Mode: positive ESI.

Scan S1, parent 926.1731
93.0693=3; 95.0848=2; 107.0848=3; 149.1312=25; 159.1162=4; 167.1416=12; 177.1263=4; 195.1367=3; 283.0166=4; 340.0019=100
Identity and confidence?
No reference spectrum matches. Formula: undetermined. Small ions: 167.1416 C11H19O+, 149.1312 C11H17+. RT 20.9 min.

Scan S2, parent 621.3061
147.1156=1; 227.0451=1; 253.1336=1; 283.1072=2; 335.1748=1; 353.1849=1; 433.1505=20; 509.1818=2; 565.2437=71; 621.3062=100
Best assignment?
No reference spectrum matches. Candidate ion formulas, none certain: C33H51O7P2+ (100% of fragment height). Mass differences fit C4H8 to 565.2437. RT 20.9 min.

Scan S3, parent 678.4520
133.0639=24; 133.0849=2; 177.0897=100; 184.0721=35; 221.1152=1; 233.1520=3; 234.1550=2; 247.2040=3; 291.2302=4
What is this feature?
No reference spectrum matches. Candidate ion formulas, none certain: C38H64NO9+ (96% of fragment height). Top candidate: [M+H]+ of C38H63NO9. If C38H64NO9+: peaks explained: 177.0897 C11H13O2+, 133.0639 C9H9O+. RT 21.1 min.

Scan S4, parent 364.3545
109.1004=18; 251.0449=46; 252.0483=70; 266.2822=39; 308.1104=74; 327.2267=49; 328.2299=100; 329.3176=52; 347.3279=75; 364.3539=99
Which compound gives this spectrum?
Composition C24H46NO+; not identified further. RT 21.2 min.

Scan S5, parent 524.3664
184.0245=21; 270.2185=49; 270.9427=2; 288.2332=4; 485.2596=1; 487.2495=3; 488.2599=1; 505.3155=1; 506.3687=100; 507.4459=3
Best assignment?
Ion formula probably C26H55NO7P+. A better scan would help confirm this. Some main peaks are unassigned, so the spectrum may be mixed. RT 21.3 min.

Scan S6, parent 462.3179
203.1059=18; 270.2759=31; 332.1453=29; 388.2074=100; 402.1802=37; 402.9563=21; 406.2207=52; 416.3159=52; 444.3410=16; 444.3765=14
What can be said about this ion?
Ion formula probably C27H44NO5+. A better scan would help confirm this. RT 21.4 min.

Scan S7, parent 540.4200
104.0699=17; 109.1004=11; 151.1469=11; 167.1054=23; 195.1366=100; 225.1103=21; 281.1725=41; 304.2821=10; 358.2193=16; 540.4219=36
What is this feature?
Ion formula probably C31H58NO6+. (p = 0.88). RT 21.6 min.
Fragment ions: 540.4219 C31H58NO6+ (precursor); 358.2193 C18H32NO6+ loss of C13H26; 304.2821 C17H38NO3+; 281.1725 C16H25O4+; 225.1103 C12H17O4+; 195.1366 C12H19O2+; 167.1054 C10H15O2+; 151.1469 C11H19+; 109.1004 C8H13+; 104.0699 C4H10NO2+

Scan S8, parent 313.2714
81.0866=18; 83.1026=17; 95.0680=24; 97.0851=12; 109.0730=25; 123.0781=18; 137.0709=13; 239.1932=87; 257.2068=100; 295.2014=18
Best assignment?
Composition C19H37O3+; not identified further. A better scan would help confirm this. Some main peaks are unassigned, so the spectrum may be mixed. RT 21.7 min.

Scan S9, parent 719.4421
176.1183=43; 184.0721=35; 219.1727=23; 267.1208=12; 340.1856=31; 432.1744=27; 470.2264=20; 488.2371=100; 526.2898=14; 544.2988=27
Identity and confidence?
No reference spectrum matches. Candidate ion formulas, none certain: C39H63N2O10+ (97% of fragment height). RT 21.8 min.

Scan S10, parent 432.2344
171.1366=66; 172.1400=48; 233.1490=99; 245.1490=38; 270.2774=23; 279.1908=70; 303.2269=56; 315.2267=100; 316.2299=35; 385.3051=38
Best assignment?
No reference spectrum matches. Formula: undetermined. Small ions: 171.1366 C10H19O2+. RT 21.9 min.

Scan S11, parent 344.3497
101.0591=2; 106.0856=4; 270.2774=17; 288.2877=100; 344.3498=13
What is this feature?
Ion formula probably C21H46NO2+. (p = 0.51). RT 22.0 min.
Fragment ions: 344.3498 C21H46NO2+ (precursor); 288.2877 C17H38NO2+ loss of C4H8; 270.2774 C17H36NO+ loss of C4H10O

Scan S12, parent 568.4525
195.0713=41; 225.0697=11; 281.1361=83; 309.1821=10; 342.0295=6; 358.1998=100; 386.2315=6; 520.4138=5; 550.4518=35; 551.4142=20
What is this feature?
Ion formula probably C33H62NO6+. A better scan would help confirm this. RT 22.2 min.

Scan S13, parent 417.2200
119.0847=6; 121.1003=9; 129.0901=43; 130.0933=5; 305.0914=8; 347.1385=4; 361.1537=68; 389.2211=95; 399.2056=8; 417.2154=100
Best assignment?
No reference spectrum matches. Formula: undetermined. Small ions: 129.0901 C7H13O2+, 121.1003 C9H13+, 119.0847 C9H11+. RT 22.2 min.

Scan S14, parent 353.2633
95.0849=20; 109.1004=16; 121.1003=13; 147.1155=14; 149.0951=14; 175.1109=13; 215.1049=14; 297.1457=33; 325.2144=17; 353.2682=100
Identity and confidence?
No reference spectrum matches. Formula: undetermined. Small ions: 149.0951 C10H13O+, 147.1155 C11H15+, 121.1003 C9H13+, 109.1004 C8H13+, 95.0849 C7H11+. RT 22.3 min.

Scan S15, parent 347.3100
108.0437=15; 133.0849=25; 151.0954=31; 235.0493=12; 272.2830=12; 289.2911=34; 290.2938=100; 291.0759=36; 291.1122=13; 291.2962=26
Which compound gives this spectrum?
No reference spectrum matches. Formula: undetermined. Small ions: 133.0849 C6H13O3+, 108.0437 C6H6NO+. Commonly read as 133.0849 (polyethylene glycol unit), though other structures fit. RT 22.3 min.

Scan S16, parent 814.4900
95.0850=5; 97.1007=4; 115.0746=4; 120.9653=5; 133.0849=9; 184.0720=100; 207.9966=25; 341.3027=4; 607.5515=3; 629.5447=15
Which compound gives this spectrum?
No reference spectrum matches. Formula: undetermined. Small ions: 133.0849 C6H13O3+, 95.0850 C7H11+. RT 22.5 min.

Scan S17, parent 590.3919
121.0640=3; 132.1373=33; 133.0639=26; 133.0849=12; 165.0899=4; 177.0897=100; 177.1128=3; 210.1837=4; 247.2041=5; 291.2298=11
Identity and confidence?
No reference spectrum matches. Formula: undetermined. Small ions: 133.0849 C6H13O3+, 132.1373 C7H18NO+. RT 22.7 min.

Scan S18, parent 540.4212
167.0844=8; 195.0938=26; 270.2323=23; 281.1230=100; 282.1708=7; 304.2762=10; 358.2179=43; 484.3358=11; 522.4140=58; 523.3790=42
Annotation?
Ion formula probably C31H58NO6+. RT 22.8 min.

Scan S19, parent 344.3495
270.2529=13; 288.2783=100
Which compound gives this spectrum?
Composition C21H46NO2+; not identified further. A better scan would help confirm this. Some main peaks are unassigned, so the spectrum may be mixed. RT 23.1 min.

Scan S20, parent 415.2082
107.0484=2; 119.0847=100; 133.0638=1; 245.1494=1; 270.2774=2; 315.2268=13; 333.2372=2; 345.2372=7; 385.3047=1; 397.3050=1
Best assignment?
Ion formula probably C24H31O6+. (p = 0.75). RT 23.3 min.
Fragment ions: 119.0847 C9H11+
Chance of each structure for C24H30O6 [M+H]+: CCc1ccc(C2OC3COC(c4ccc(CC)cc4)OC3C(C(O)CO)O2)cc1, p=0.16; Dimethyldibenzylidene sorbitol, Cc1ccc(C2OC3COC(c4ccc(C)c(C)c4)OC3C(C(O)CO)O2)cc1C, p=0.10; other, p=0.74

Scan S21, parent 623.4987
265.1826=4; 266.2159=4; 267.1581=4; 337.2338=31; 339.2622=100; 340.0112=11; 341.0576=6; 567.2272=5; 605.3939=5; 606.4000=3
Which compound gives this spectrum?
Composition C41H67O4+; not identified further. A better scan would help confirm this. Some main peaks are unassigned, so the spectrum may be mixed. RT 23.4 min.

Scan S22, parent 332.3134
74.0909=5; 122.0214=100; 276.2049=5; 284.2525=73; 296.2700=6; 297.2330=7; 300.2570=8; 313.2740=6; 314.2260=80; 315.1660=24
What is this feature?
Ion formula probably C19H42NO3+. RT 23.5 min.

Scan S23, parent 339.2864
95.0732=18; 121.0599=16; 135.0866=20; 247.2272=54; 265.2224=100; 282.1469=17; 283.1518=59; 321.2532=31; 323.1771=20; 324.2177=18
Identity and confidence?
Composition C21H39O3+; not identified further. A better scan would help confirm this. Some main peaks are unassigned, so the spectrum may be mixed. RT 23.6 min.

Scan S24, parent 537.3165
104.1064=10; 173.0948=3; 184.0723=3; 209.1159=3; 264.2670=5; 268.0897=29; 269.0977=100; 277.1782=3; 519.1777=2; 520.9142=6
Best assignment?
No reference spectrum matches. Candidate ion formulas, none certain: C25H49N2O8S+ (82% of fragment height). Small ions: 104.1064 C5H14NO+. RT 23.6 min.

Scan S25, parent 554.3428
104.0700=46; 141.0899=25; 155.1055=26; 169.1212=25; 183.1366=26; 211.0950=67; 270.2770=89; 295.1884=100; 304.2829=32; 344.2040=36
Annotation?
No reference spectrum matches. Candidate ion formulas, none certain: C33H48NO6+ (97% of fragment height). If C33H48NO6+: fragment formulas: 344.2040 C17H30NO6+, 304.2829 C17H38NO3+, 295.1884 C17H27O4+, 270.2770 C17H36NO+, 211.0950 C11H15O4+, 183.1366 C11H19O2+, 169.1212 C10H17O2+, 155.1055 C9H15O2+, 141.0899 C8H13O2+, 104.0700 C4H10NO2+. RT 23.6 min.

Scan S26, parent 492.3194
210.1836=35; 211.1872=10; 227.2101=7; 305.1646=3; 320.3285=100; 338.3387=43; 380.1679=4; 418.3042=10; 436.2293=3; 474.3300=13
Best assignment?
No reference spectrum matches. Candidate ion formulas, none certain: C28H47NO4P+ (63% of fragment height). RT 23.7 min.

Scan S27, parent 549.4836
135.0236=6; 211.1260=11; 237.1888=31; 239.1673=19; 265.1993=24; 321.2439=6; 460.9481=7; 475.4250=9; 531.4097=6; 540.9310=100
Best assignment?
Composition C35H65O4+; not identified further. A better scan would help confirm this. Some main peaks are unassigned, so the spectrum may be mixed. RT 23.8 min.

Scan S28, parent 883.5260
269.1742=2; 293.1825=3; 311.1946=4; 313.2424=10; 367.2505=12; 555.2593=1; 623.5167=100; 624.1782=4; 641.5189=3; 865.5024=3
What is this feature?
Composition C47H80O13P+; not identified further. A better scan would help confirm this. RT 23.9 min.

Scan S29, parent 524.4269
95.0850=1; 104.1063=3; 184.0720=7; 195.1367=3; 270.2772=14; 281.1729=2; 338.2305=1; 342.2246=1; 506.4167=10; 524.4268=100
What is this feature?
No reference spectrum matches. Formula: undetermined. Mass differences fit H2O to 506.4167. Small ions: 104.1063 C5H14NO+, 95.0850 C7H11+. Commonly read as 104.1063 (choline), though other structures fit. RT 24.1 min.

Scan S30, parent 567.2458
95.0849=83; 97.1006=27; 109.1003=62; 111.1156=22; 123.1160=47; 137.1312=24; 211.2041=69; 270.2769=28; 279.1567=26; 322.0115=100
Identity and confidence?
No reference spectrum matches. Formula: undetermined. Small ions: 137.1312 C10H17+, 123.1160 C9H15+, 111.1156 C8H15+, 109.1003 C8H13+, 97.1006 C7H13+, 95.0849 C7H11+. RT 24.5 min.

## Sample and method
Species: Homo sapiens
Mass spectrometer: LTQ Orbitrap Velos
Preparation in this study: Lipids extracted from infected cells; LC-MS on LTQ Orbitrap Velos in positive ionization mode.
Dose: MOI 5
Material: cells
Method: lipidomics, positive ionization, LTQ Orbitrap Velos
Strain: 2B4
Time: 24 h post-infection
Treatment: icSARS-CoV delta ORF6 mutant infection
Data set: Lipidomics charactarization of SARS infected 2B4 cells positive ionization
